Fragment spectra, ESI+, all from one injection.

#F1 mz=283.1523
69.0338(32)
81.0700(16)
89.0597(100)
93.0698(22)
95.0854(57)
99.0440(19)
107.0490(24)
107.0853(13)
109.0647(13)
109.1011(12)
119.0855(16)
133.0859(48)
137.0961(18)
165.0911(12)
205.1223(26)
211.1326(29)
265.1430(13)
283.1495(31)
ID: Likely formula C15H22O5 ([M+H]+, ion C15H23O5+). (p = 0.83). It comes off at 195 s.

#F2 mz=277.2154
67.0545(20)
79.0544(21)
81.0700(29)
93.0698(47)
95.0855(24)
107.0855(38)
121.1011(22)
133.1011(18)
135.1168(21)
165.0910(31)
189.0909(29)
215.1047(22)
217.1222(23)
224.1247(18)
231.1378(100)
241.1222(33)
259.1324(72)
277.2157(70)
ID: Ion formula C18H29O2+; adduct and structure open. (p = 0.97). It comes off at 214 s.

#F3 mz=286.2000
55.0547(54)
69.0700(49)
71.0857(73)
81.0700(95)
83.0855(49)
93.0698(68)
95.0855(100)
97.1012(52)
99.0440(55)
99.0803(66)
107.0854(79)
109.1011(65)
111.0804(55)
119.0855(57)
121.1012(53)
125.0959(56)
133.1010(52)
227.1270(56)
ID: Tentative composition C15H28NO4+. This scan alone may not settle the call. (p = 0.77). It comes off at 205 s.

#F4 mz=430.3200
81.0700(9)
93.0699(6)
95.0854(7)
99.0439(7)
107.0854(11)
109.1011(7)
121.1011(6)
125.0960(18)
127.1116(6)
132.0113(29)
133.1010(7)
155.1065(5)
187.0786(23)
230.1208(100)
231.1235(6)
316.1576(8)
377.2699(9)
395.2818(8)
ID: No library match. No formula scored well. Small ions: 133.1010 C10H13+, 125.0960 C8H13O+, 109.1011 C8H13+, 107.0854 C8H11+, 99.0439 C5H7O2+, 95.0854 C7H11+, 93.0699 C7H9+, 81.0700 C6H9+. It comes off at 209 s.

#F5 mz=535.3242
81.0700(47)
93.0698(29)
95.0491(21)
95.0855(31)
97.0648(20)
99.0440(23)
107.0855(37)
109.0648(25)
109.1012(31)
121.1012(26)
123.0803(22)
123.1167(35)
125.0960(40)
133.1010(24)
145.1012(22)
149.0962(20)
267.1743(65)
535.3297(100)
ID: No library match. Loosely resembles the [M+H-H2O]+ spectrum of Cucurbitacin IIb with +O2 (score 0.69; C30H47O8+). Tentative formulas, best first: C30H47O8+ 0.26. Small ions: 125.0960 C8H13O+, 123.1167 C9H15+, 121.1012 C9H13+, 109.1012 C8H13+, 107.0855 C8H11+, 95.0855 C7H11+, 93.0698 C7H9+, 81.0700 C6H9+. It comes off at 200 s.

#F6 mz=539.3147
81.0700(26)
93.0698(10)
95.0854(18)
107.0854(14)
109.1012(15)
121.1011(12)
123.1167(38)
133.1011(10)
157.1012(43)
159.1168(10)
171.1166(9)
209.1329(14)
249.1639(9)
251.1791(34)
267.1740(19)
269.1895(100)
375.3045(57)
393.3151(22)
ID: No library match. Tentative formulas, best first: C36H43O4+ 0.63; C28H47N2O6S+ 0.14. Small ions: 157.1012 C12H13+, 123.1167 C9H15+, 121.1011 C9H13+, 109.1012 C8H13+, 107.0854 C8H11+, 95.0854 C7H11+, 93.0698 C7H9+, 81.0700 C6H9+. It comes off at 199 s.

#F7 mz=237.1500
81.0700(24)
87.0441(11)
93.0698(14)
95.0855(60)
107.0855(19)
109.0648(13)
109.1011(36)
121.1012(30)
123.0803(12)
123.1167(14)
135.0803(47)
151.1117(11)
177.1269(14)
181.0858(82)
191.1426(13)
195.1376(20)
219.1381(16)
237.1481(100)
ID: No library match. No formula scored well. Small ions: 135.0803 C9H11O+, 123.1167 C9H15+, 121.1012 C9H13+, 109.1011 C8H13+, 107.0855 C8H11+, 95.0855 C7H11+, 93.0698 C7H9+, 81.0700 C6H9+. It comes off at 199 s.

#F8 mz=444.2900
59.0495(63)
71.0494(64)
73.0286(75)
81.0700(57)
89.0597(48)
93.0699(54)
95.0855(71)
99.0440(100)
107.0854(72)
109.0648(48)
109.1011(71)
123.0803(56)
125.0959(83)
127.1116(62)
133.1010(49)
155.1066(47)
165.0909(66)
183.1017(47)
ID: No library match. No formula scored well. Small ions: 125.0959 C8H13O+, 109.1011 C8H13+, 107.0854 C8H11+, 99.0440 C5H7O2+, 95.0855 C7H11+, 73.0286 C3H5O2+, 71.0494 C4H7O+, 59.0495 C3H7O+. It comes off at 197 s.

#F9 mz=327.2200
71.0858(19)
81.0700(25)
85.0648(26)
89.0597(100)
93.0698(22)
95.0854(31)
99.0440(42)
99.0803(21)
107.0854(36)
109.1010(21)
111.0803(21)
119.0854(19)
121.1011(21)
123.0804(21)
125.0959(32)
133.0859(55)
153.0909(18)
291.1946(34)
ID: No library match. No formula scored well. Small ions: 125.0959 C8H13O+, 107.0854 C8H11+, 99.0440 C5H7O2+, 95.0854 C7H11+, 93.0698 C7H9+, 89.0597 C4H9O2+, 85.0648 C5H9O+, 81.0700 C6H9+. Often a marker: 89.0597 (polyethylene glycol unit); isomers are possible. It comes off at 201 s.

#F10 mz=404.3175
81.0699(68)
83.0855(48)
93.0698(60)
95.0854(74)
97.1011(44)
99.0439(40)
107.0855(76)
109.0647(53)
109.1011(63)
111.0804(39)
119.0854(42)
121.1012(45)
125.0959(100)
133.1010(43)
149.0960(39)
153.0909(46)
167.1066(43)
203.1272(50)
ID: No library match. Tentative formulas, best first: C22H46NO3S+ 0.11. Small ions: 125.0959 C8H13O+, 109.1011 C8H13+, 109.0647 C7H9O+, 107.0855 C8H11+, 95.0854 C7H11+, 93.0698 C7H9+, 83.0855 C6H11+, 81.0699 C6H9+. It comes off at 202 s.

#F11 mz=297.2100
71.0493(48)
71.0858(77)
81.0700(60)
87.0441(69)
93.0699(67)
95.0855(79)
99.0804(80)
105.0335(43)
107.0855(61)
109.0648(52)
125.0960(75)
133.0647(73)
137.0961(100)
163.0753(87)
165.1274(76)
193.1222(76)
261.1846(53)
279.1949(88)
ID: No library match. No formula scored well. Small ions: 107.0855 C8H11+, 95.0855 C7H11+, 93.0699 C7H9+, 87.0441 C4H7O2+, 81.0700 C6H9+, 71.0858 C5H11+, 71.0493 C4H7O+. It comes off at 201 s.

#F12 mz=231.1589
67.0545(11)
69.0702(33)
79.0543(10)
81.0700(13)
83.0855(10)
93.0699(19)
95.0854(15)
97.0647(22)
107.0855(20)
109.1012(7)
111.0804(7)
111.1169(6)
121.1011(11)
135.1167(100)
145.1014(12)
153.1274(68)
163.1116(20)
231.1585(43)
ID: Tentatively 11-methoxy-11-oxoundecanoic acid, COC(=O)CCCCCCCCCC(=O)O or a related isomer (C12H22O4, [M+H]+). (p = 0.51). It comes off at 212 s.
Ranked candidates for C12H22O4 [M+H]+: 11-methoxy-11-oxoundecanoic acid, COC(=O)CCCCCCCCCC(=O)O (0.22) | Dodecanedioic acid, O=C(O)CCCCCCCCCCC(=O)O (0.13) | other (0.65)

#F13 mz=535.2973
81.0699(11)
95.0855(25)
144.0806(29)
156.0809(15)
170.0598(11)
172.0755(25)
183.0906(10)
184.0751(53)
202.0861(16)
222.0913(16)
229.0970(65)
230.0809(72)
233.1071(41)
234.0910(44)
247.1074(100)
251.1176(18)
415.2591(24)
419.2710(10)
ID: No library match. No formula scored well. Small ions: 156.0809 C11H10N+, 144.0806 C10H10N+, 95.0855 C7H11+, 81.0699 C6H9+. It comes off at 211 s.

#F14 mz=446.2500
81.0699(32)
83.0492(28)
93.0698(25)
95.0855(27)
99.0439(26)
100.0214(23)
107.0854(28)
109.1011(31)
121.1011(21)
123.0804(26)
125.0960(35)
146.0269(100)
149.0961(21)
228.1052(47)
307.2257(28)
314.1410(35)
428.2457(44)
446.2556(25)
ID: Tentative composition C23H37NNaO6+. This ion alone may not settle the call. (p = 0.57). It comes off at 200 s.

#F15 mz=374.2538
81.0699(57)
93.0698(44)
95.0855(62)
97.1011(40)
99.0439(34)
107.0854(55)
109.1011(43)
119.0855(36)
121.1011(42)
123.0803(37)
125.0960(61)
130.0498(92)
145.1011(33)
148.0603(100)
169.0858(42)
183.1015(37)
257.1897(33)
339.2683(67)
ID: Fragments: 148.0603 C5H10NO4+, 130.0498 C5H8NO3+, 125.0960 C8H13O+, 95.0855 C7H11+. Tentative composition C19H36NO6+. (p = 0.61). It comes off at 198 s.

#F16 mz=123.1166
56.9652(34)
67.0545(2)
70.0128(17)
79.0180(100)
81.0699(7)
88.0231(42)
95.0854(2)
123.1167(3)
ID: Tentative composition C9H15+. Much of the strong signal is not assigned to this ion. It comes off at 204 s.

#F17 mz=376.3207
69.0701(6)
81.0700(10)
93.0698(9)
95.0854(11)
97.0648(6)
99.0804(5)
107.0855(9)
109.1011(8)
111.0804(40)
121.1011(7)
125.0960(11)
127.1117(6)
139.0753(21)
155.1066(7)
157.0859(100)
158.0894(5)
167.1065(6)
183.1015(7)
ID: Fragments: 139.0753 C8H11O2+, 125.0960 C8H13O+, 111.0804 C7H11O+, 95.0854 C7H11+. Tentative composition C24H42NO2+. Much of the strong signal is not assigned to this ion. It comes off at 208 s.

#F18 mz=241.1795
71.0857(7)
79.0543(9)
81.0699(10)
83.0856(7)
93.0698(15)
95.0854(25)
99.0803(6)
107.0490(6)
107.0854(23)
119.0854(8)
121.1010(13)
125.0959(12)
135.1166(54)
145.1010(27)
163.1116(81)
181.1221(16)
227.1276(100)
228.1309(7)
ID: Ion formula C14H25O3+; adduct and structure open. (p = 0.98). It comes off at 204 s.

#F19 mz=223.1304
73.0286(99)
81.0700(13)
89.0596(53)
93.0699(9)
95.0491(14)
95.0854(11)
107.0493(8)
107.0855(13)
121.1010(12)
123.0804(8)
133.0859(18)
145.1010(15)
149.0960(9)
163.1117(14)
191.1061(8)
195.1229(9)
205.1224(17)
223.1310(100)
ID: Tentative composition C11H20NaO3+. This spectrum alone may not be enough to confirm it. (p = 0.79). It comes off at 203 s.

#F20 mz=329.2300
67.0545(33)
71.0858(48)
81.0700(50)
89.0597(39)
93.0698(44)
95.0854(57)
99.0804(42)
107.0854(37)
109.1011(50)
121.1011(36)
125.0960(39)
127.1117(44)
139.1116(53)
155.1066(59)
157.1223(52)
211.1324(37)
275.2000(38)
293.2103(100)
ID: Peaks explained: 293.2103 C18H29O3+, 155.1066 C9H15O2+. Likely formula C18H32O5 ([M+H]+, ion C18H33O5+). (p = 0.82). It comes off at 197 s.

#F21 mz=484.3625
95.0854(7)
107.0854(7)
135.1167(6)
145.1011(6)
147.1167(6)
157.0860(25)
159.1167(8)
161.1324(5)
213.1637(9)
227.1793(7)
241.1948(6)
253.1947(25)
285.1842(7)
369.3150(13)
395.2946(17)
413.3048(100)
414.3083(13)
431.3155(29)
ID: [M+NH4]+ of C27H46O6; probably CC(CCC(O)C(C)C(=O)O)C1CCC2C3C(O)CC4CC(O)CCC4(C)C3CC(O)C12C or a near isomer. Likely class: Steroids and steroid derivatives. (p = 0.86). It comes off at 208 s.
Ranked candidates for C27H46O6 [M+NH4]+: CC(CCC(O)C(C)C(=O)O)C1CCC2C3C(O)CC4CC(O)CCC4(C)C3CC(O)C12C (0.31) | CC(CCC(O)C(C)C(=O)O)C1C(O)CC2C3C(O)CC4CC(O)CCC4(C)C3CCC21C (0.06) | CCC1C(O)C2C(CC(O)C3(C)C(C(C)CC(CO)C(=O)O)CCC23)C2(C)CCC(O)CC12 (0.04) | CC(CCC(O)C(C)C(=O)O)C1CCC2C3CC(O)C4CC(O)CCC4(C)C3CC(O)C12C (0.03) | other (0.56)

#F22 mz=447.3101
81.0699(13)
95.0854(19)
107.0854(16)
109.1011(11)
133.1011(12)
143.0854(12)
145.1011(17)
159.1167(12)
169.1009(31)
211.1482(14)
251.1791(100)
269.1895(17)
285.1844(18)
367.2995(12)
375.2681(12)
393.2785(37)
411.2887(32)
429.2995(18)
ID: Ion formula C27H43O5+; adduct and structure open. Likely class: Steroids and steroid derivatives. (p = 1.00). It comes off at 194 s.

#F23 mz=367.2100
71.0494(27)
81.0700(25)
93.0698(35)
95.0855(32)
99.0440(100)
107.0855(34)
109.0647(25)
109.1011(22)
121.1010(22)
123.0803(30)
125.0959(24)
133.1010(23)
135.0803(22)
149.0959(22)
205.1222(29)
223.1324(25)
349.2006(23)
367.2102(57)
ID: Peaks explained: 99.0440 C5H7O2+, 93.0698 C7H9+. Tentative composition C20H31O6+. (p = 0.67). It comes off at 194 s.

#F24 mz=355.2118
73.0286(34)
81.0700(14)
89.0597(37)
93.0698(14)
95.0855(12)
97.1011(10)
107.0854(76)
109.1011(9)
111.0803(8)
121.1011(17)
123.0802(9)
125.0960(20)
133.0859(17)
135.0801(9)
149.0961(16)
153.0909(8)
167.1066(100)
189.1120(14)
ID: Peaks explained: 167.1066 C10H15O2+, 107.0854 C8H11+, 89.0597 C4H9O2+. Tentative composition C19H31O6+. (p = 0.64). It comes off at 208 s.

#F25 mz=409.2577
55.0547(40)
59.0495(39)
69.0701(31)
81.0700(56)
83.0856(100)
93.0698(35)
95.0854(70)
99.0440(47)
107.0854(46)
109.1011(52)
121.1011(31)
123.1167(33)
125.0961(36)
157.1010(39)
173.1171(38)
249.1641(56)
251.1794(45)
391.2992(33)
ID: Tentative composition C23H37O6+. (p = 0.59). It comes off at 203 s.

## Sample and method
Source given for the study: environmental samples
MS platform: Q Exactive
Preparation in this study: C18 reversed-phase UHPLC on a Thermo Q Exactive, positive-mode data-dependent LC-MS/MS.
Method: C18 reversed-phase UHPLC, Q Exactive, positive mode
Study: EMP 500 Metabolomics
